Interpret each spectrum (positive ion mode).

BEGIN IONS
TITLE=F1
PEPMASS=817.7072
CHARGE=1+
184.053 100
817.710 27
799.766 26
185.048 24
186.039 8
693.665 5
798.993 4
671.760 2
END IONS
Tentative composition C47H96N2O6P+. What was isolated is the M+2 isotope of that ion. Retention time: 24.4 min.

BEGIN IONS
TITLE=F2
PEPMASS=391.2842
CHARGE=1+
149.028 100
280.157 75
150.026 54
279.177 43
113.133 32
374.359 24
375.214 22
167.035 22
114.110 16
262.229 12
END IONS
C24H39O4+; most likely C24H38O4 as [M+H]+. No structure assigned. Much of the strong signal is not assigned to this ion. Retention time: 24.4 min.

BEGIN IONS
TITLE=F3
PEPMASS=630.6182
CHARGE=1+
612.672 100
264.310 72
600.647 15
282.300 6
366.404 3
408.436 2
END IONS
Composition C42H80NO2+; not identified further. This scan alone may not settle the call. Much of the strong signal is not assigned to this ion. Retention time: 24.5 min.

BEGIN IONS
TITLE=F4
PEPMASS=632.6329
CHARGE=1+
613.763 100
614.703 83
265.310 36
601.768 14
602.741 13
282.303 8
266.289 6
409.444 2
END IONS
Reads as inorganic or metal-containing ion. Retention time: 24.5 min.

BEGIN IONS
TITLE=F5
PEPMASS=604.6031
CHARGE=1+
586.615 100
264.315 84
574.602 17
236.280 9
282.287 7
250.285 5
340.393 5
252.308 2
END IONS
Composition C40H78NO2+; not identified further. This scan alone may not settle the call. Much of the strong signal is not assigned to this ion. Retention time: 24.5 min.

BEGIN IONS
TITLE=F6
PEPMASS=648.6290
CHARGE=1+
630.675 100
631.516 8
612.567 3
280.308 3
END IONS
Composition C42H82NO3+; not identified further. This scan alone may not settle the call. Much of the strong signal is not assigned to this ion. Retention time: 24.5 min.

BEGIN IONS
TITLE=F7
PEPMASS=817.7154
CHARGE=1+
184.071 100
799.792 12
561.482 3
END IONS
Composition C47H98N2O6P+; not identified further. Much of the strong signal is not assigned to this ion. Retention time: 24.5 min.

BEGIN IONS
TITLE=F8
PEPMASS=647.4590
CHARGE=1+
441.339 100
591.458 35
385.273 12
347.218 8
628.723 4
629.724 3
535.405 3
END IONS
Composition C42H64O3P+; not identified further. This scan alone may not settle the call. Retention time: 24.7 min.

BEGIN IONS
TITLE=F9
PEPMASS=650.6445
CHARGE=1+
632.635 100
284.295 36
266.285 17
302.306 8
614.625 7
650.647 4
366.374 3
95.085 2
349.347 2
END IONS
Mass differences fit H2O to 632.635. Peaks explained: 632.635 C42H82NO2+, 614.625 C42H80NO+, 302.306 C18H40NO2+, 284.295 C18H38NO+, 266.285 C18H36N+. A weak lead: Cer 42:1;O2, C42H83NO3, [M+H]+. Retention time: 24.8 min.

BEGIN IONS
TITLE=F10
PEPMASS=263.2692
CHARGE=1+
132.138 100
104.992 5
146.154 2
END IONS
Tentative composition C14H35N2O2+. Retention time: 24.8 min.

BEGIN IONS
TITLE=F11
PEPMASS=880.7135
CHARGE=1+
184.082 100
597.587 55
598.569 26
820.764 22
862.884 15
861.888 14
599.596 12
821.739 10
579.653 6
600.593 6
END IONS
Tentative composition C52H99NO7P+. This scan alone may not settle the call. Retention time: 24.8 min.

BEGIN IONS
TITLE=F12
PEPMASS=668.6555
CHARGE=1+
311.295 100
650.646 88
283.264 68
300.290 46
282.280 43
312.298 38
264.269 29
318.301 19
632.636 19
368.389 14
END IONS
Mass differences fit H2O to 650.646, 2 H2O to 632.636. Peaks explained: 650.646 C42H84NO3+, 311.295 C20H39O2+, 300.290 C18H38NO2+, 283.264 C18H35O2+. Probably Cer 42:0;O3, C42H85NO4, as [M+H]+. Retention time: 24.9 min.

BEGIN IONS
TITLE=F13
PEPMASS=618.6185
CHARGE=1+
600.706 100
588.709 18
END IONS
Composition C41H80NO2+; not identified further. This scan alone may not settle the call. Much of the strong signal is not assigned to this ion. Retention time: 24.9 min.

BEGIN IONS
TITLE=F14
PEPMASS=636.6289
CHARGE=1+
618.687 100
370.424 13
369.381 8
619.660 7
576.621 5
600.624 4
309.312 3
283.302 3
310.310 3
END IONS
Tentative composition C41H82NO3+. Much of the strong signal is not assigned to this ion. Retention time: 24.9 min.

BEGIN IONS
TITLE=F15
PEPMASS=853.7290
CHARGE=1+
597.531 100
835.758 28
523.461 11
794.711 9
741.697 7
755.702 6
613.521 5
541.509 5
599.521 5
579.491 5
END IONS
Tentative composition C55H97O6+. Much of the strong signal is not assigned to this ion. Retention time: 25.0 min.

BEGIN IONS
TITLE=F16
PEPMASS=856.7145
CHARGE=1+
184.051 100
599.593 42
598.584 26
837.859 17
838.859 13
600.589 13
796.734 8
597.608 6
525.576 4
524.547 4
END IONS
Probably PC O-42:2, C50H98NO7P, as [M+H]+. This scan alone may not settle the call. Retention time: 25.0 min.

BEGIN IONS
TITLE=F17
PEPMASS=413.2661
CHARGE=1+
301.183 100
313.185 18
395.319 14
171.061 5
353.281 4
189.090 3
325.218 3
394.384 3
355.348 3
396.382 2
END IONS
Tentative composition C24H38NaO4+. This scan alone may not settle the call. Retention time: 25.0 min.

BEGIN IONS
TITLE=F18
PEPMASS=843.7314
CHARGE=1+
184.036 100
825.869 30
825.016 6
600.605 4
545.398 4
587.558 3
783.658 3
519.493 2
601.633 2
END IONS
Tentative composition C49H100N2O6P+. This scan alone may not settle the call. Retention time: 25.1 min.

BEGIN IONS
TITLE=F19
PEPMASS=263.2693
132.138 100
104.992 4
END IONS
Tentative composition C14H35N2O2+. Retention time: 25.1 min.

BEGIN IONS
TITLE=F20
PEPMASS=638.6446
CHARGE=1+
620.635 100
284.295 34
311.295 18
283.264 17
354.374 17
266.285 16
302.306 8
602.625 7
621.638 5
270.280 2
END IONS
Mass differences fit H2O to 620.635. Fragments: 620.635 C41H82NO2+, 311.295 C20H39O2+, 284.295 C18H38NO+. Probably Cer 41:0;O2, C41H83NO3, as [M+H]+. Retention time: 25.2 min.

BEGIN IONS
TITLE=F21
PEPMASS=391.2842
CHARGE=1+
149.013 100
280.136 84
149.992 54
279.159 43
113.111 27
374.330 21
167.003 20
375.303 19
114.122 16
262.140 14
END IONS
Tentative composition C24H39O4+. Much of the strong signal is not assigned to this ion. Retention time: 25.2 min.

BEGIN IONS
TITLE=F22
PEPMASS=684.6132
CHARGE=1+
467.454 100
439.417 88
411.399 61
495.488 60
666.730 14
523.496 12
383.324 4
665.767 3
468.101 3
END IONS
Tentative composition C41H82NO6+. Retention time: 25.3 min.

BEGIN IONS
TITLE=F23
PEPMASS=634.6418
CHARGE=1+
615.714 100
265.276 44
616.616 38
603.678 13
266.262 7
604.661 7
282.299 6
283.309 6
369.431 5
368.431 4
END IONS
Tentative composition C42H82NO2+. What was isolated is the M+2 isotope of that ion. Retention time: 25.3 min.

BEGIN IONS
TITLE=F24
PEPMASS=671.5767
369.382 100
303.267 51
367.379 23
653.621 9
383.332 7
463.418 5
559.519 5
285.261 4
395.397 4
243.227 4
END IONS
Tentative composition C47H75O2+. This scan alone may not settle the call. Much of the strong signal is not assigned to this ion. Retention time: 25.4 min.

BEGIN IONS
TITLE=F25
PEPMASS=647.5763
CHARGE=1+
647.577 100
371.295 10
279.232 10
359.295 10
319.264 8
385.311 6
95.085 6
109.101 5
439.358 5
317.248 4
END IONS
Tentative composition C45H75O2+. Retention time: 25.4 min.

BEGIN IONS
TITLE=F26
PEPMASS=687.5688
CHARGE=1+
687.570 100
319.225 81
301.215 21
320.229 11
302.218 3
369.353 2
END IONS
Fragments: 319.225 C18H32NaO3+, 301.215 C18H30NaO2+. Probably CE 18:2;O, C45H76O3, as [M+Na]+. Retention time: 25.4 min.

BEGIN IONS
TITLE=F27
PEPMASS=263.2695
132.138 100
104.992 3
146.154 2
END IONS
Tentative composition C14H35N2O2+. Retention time: 25.5 min.

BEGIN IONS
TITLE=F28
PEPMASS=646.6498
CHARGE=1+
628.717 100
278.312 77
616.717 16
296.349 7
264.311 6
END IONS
Reads as inorganic or metal-containing ion. Retention time: 25.5 min.

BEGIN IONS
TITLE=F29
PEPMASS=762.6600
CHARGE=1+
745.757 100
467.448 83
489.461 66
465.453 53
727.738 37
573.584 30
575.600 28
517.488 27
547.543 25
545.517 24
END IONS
Composition C47H88NO6+; not identified further. This scan alone may not settle the call. Retention time: 25.7 min.

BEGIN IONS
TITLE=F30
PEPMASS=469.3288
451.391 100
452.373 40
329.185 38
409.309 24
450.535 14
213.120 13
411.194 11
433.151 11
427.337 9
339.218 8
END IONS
Tentative composition C28H46NaO4+. Another ion of the same compound would help confirm this. Retention time: 25.8 min.

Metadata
Species: Homo sapiens
Mass spectrometer: LTQ Velos ETD
Clinical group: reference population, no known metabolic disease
Material: blood plasma
Method: LC-MS/MS lipidomics positive mode
Study: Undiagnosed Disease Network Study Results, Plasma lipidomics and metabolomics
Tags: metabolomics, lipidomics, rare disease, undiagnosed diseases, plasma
